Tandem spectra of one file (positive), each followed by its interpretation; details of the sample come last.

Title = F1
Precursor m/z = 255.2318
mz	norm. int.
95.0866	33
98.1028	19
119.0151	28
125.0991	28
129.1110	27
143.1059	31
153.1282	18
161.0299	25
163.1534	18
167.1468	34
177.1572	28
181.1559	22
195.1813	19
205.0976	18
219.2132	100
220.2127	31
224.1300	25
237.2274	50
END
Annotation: Fragment formulas: 153.1282 C10H17O+, 143.1059 C8H15O2+, 95.0866 C7H11+. Best ion formula, uncertain: C16H31O2+. Some main peaks are unassigned, so the spectrum may be mixed. RT 459 s.

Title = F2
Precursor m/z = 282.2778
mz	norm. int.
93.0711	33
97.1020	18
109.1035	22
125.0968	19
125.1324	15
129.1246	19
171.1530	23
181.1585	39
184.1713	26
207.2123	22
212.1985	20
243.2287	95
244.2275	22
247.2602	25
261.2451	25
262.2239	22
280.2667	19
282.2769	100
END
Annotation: Best ion formula, uncertain: C18H36NO+. A better scan would help confirm this. RT 459 s.

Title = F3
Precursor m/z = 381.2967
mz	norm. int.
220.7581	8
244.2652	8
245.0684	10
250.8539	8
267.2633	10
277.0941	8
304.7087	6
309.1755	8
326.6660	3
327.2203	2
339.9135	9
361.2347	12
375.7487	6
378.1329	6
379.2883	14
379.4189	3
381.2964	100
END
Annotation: Best ion formula, uncertain: C21H42NaO4+. This ion alone may not settle the call. RT 496 s.

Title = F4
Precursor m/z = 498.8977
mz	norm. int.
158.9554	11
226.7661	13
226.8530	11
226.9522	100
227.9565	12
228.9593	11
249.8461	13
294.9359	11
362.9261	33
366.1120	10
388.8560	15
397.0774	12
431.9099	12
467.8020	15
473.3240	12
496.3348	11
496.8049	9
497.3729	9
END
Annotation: Likely inorganic or metal-containing ion. Confidence 0.65. RT 593 s.

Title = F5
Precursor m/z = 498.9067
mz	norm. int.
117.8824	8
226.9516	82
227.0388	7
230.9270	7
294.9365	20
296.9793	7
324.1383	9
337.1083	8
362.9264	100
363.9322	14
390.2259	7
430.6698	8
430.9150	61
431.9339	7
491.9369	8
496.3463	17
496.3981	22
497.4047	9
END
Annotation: Likely inorganic or metal-containing ion. Confidence 0.65. RT 598 s.

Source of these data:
Species: Homo sapiens
Mass spectrometer: maXis
Sample metadata: material: skin swab; clinical group: healthy; method: electrospray ionization (positive), C18 reverse phase, maXis Impact; extract: ethanol-water (1:1)
Title: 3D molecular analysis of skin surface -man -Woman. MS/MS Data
